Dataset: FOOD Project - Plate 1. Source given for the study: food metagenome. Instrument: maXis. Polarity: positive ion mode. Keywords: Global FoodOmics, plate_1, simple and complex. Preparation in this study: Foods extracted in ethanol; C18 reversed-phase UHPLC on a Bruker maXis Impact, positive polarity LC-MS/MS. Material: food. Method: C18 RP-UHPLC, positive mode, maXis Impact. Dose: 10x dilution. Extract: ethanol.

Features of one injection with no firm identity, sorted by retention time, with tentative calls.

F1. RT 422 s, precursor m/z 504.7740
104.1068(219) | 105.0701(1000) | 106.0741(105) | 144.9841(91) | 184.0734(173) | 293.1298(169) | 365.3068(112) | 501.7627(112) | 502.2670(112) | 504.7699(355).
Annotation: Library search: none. Formula: undetermined. Small ions: 105.0701 C8H9+, 104.1068 C5H14NO+. Often a marker: 104.1068 (choline); isomers are possible.

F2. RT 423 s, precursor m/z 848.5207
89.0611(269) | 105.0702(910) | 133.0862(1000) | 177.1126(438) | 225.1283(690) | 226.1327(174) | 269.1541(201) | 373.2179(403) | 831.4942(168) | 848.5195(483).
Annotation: Tentative composition C46H74NO13+.
Annotated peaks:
m/z 848.5195 C46H74NO13+ precursor
m/z 831.4942 C46H71O13+ loss of NH3
m/z 373.2179 C26H29O2+
m/z 269.1541 C18H21O2+
m/z 225.1283 C16H17O+
m/z 105.0702 C8H9+

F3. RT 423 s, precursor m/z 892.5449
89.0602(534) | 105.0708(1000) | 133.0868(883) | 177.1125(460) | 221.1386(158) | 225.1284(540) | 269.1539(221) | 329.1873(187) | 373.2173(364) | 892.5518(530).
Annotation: Ion C48H78NO14+, likely [M+NH4]+ of C48H74O14; structure open.
Candidates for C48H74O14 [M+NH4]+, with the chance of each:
CC(c1ccccc1)c1ccc(OCCOCCOCCOCCOCCOCCOCCOCCOCCOCCOCCOCCOCCO)c(C(C)c2ccccc2)c1 30%
something else 70%
Annotated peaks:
m/z 892.5518 C48H78NO14+ precursor
m/z 373.2173 C26H29O2+
m/z 269.1539 C18H21O2+
m/z 225.1284 C16H17O+
m/z 105.0708 C8H9+

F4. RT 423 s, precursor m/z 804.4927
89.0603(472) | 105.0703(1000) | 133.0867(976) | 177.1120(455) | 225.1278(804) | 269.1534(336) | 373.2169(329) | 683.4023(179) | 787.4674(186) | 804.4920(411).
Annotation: Ion C44H70NO12+, likely [M+NH4]+ of C44H66O12; structure open.
Annotated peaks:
m/z 804.4920 C44H70NO12+ precursor
m/z 787.4674 C44H67O12+ loss of NH3
m/z 683.4023 C36H59O12+ loss of C8H11N
m/z 373.2169 C26H29O2+
m/z 225.1278 C16H17O+
m/z 105.0703 C8H9+

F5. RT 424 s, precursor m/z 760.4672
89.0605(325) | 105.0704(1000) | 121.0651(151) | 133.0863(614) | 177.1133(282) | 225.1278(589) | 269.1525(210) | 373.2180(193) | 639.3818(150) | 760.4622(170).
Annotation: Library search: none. Formula: undetermined. Small ions: 105.0704 C8H9+, 89.0605 C4H9O2+. Often a marker: 89.0605 (polyethylene glycol unit); isomers are possible.

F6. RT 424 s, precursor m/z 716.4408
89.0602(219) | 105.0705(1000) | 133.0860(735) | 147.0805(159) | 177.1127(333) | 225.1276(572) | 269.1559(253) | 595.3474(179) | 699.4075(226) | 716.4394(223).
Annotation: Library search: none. Formula: undetermined. Small ions: 105.0705 C8H9+, 89.0602 C4H9O2+. Often a marker: 89.0602 (polyethylene glycol unit); isomers are possible.

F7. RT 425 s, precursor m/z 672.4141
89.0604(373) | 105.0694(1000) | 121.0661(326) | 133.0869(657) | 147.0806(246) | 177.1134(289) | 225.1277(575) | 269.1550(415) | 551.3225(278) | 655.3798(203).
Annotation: Ion C38H58NO9+, likely [M+NH4]+ of C38H54O9; structure open.
Candidates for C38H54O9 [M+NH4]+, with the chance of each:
CC(OCCOCCOCCOCCOCCOCCOCCOCCOc1ccc(C(C)c2ccccc2)cc1)c1ccccc1 (in silico) 15%
something else 85%
Annotated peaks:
m/z 551.3225 C30H47O9+ loss of C8H11N
m/z 269.1550 C18H21O2+
m/z 225.1277 C16H17O+
m/z 147.0806 C10H11O+
m/z 121.0661 C8H9O+

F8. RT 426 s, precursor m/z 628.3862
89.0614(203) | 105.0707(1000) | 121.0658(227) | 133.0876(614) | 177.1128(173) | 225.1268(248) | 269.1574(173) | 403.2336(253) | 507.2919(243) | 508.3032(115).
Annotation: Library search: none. Formula: undetermined. Small ions: 133.0876 C6H13O3+, 121.0658 C8H9O+, 105.0707 C8H9+. Often a marker: 133.0876 (polyethylene glycol unit); isomers are possible.

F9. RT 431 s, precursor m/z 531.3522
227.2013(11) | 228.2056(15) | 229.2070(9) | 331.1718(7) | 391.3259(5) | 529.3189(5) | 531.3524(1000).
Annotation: Tentative composition C26H52NaO9+.

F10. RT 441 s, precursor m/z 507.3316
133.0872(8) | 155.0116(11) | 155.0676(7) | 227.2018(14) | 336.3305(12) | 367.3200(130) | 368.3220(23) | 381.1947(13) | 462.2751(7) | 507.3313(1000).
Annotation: Ion C27H48NaO7+, likely [M+Na]+ of C27H48O7; structure open. Another ion of the same compound would help confirm this.
Annotated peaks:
m/z 507.3313 C27H48NaO7+ precursor
m/z 367.3200 C21H44NaO3+ loss of C6H4O4
m/z 227.2018 C14H27O2+

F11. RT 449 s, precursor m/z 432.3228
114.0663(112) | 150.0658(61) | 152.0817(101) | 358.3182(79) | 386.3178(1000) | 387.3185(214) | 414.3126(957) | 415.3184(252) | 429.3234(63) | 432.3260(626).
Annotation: Tentative composition C25H42N3O3+.
Annotated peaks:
m/z 432.3260 C25H42N3O3+ precursor
m/z 414.3126 C25H40N3O2+ loss of H2O
m/z 386.3178 C24H40N3O+ loss of CH2O2
m/z 152.0817 C7H10N3O+
m/z 114.0663 C4H8N3O+

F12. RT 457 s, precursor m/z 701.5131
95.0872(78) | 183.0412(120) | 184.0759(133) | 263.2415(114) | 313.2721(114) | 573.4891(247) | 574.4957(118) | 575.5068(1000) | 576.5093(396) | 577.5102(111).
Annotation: Ion C39H74O8P+, likely [M+H]+ of C39H73O8P; structure open. Likely class: Glycerophospholipids.
Candidates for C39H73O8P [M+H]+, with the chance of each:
1-palmitoyl-2-linoleoyl-glycero-3-phosphoethanol, CCCCCC=CCC=CCCCCCCCC(=O)OC(COC(=O)CCCCCCCCCCCCCCC)COP(=O)(O)OCC 30%
CCCCCC=CCC=CCCCCCCCC(=O)OCC(COP(=O)(O)OCC)OC(=O)CCCCCCCCCCCCCCC 13%
CCCCCC=CCC=CCCCCCCCC(=O)OC(COC(=O)C(C)CCCCCCCCCCCCC)COP(=O)(O)OCC 3%
something else 54%
Annotated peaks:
m/z 575.5068 C37H67O4+ loss of C2H7O4P
m/z 574.4957 C37H66O4+•
m/z 573.4891 C37H65O4+ loss of C2H9O4P

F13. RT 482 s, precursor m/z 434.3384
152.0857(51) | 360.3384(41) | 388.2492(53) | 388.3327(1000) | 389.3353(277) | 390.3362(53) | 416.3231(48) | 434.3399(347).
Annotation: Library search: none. Tentative formulas, best first: C25H44N3O3+ 0.53. Top candidate: [M+H]+ of C25H43N3O3. Under C25H44N3O3+: peaks explained: 388.3327 C24H42N3O+, 360.3384 C23H42N3+. Mass differences fit CH2O2 to 388.3327.

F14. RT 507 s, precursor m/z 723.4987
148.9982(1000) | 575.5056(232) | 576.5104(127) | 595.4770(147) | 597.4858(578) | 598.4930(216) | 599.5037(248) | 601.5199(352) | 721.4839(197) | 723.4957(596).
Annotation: Tentative composition C41H72O8P+. This scan alone may not settle the call.

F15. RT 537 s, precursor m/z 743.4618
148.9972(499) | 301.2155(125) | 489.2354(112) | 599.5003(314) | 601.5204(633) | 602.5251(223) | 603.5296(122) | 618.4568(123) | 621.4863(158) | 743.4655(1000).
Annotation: Ion C41H69NaO8P+, likely [M+Na]+ of C41H69O8P; structure open. This scan alone may not settle the call.
Candidates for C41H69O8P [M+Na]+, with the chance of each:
CCC=CCC=CCC=CCCCCCCCC(=O)OCC(COP(=O)(O)OCC)OC(=O)CCCCCCCC=CCC=CCC=CCC 42%
CCC=CCC=CCC=CCCCCCCCCCC(=O)OC(COC(=O)CCCCCC=CCC=CCC=CCC)COP(=O)(O)OCC 9%
something else 49%
Annotated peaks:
m/z 743.4655 C41H69NaO8P+ precursor
m/z 621.4863 C39H66NaO4+ loss of C2H3O4P
m/z 601.5204 C39H69O4+ loss of C2NaO4P
m/z 301.2155 C18H30NaO2+

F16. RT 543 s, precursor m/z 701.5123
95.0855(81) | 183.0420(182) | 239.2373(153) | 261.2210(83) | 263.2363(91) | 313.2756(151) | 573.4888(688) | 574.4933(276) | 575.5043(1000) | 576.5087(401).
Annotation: Ion C39H74O8P+, likely [M+H]+ of C39H73O8P; structure open.
Candidates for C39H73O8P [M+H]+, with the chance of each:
1-palmitoyl-2-linoleoyl-glycero-3-phosphoethanol, CCCCCC=CCC=CCCCCCCCC(=O)OC(COC(=O)CCCCCCCCCCCCCCC)COP(=O)(O)OCC 30%
CCCCCC=CCC=CCCCCCCCC(=O)OCC(COP(=O)(O)OCC)OC(=O)CCCCCCCCCCCCCCC 13%
CCCCCC=CCC=CCCCCCCCC(=O)OC(COC(=O)C(C)CCCCCCCCCCCCC)COP(=O)(O)OCC 3%
something else 54%
Annotated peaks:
m/z 575.5043 C37H67O4+ loss of C2H7O4P
m/z 573.4888 C37H65O4+ loss of C2H9O4P
m/z 313.2756 C19H37O3+
m/z 239.2373 C16H31O+
m/z 183.0420 C5H12O5P+
m/z 95.0855 C7H11+

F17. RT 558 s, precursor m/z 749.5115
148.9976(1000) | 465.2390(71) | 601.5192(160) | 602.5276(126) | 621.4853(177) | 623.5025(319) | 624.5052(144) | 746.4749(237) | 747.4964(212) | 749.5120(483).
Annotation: Ion C41H75NaO8P+, likely [M+Na]+ of C41H75O8P; structure open. Likely class: Glycerophospholipids.
Candidates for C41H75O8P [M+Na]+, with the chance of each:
CCCCCC=CCC=CCCCCCCCC(=O)OC(COC(=O)CCCCCCCC=CCCCCCCCC)COP(=O)(O)OCC 30%
CCC=CCC=CCC=CCCCCCCCCCC(=O)OC(COC(=O)CCCCCCCCCCCCCCC)COP(=O)(O)OCC 8%
CCCC=CCC=CCCCCCCCC(=O)OC(COC(=O)CCCCCCCCCC=CCCCCCCCC)COP(=O)(O)OCC 4%
something else 58%
Annotated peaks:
m/z 749.5120 C41H75NaO8P+ precursor
m/z 465.2390 C23H39NaO6P+
m/z 148.9976 C2H7NaO4P+

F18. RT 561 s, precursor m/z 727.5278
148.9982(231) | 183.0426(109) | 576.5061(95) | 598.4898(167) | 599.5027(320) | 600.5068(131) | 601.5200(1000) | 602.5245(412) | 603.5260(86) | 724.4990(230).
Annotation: Tentatively CCCCCC=CCC=CCCCCCCCC(=O)OC(COC(=O)CCCCCCCC=CCCCCCCCC)COP(=O)(O)OCC or a related isomer (C41H75O8P, [M+H]+).
Candidates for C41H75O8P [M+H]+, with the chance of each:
CCCCCC=CCC=CCCCCCCCC(=O)OC(COC(=O)CCCCCCCC=CCCCCCCCC)COP(=O)(O)OCC 59%
CCCCCC=CCC=CCCCCCCCCCC(=O)OC(COC(=O)CCCCCCCC=CCCCCCC)COP(=O)(O)OCC 4%
something else 37%
Annotated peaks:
m/z 601.5200 C39H69O4+ loss of C2H7O4P
m/z 183.0426 C5H12O5P+

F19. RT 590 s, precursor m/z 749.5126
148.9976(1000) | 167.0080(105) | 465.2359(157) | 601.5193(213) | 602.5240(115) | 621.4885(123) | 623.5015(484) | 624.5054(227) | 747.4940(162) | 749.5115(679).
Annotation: Ion C41H75NaO8P+, likely [M+Na]+ of C41H75O8P; structure open. Likely class: Glycerophospholipids.
Candidates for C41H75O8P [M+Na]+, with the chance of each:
CCCCCC=CCC=CCCCCCCCC(=O)OC(COC(=O)CCCCCCCC=CCCCCCCCC)COP(=O)(O)OCC 30%
CCC=CCC=CCC=CCCCCCCCCCC(=O)OC(COC(=O)CCCCCCCCCCCCCCC)COP(=O)(O)OCC 8%
CCCC=CCC=CCCCCCCCC(=O)OC(COC(=O)CCCCCCCCCC=CCCCCCCCC)COP(=O)(O)OCC 4%
something else 58%
Annotated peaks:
m/z 749.5115 C41H75NaO8P+ precursor
m/z 167.0080 C2H9NaO5P+
m/z 148.9976 C2H7NaO4P+

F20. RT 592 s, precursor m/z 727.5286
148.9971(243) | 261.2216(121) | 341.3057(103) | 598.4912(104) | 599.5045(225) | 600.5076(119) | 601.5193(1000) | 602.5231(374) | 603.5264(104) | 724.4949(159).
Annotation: Tentatively CCCCCC=CCC=CCCCCCCCC(=O)OC(COC(=O)CCCCCCCC=CCCCCCCCC)COP(=O)(O)OCC or a related isomer (C41H75O8P, [M+H]+).
Candidates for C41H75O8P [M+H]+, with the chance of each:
CCCCCC=CCC=CCCCCCCCC(=O)OC(COC(=O)CCCCCCCC=CCCCCCCCC)COP(=O)(O)OCC 59%
CCCCCC=CCC=CCCCCCCCCCC(=O)OC(COC(=O)CCCCCCCC=CCCCCCC)COP(=O)(O)OCC 4%
something else 37%
Annotated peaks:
m/z 601.5193 C39H69O4+ loss of C2H7O4P
m/z 599.5045 C39H67O4+ loss of C2H9O4P
m/z 341.3057 C21H41O3+
m/z 261.2216 C18H29O+
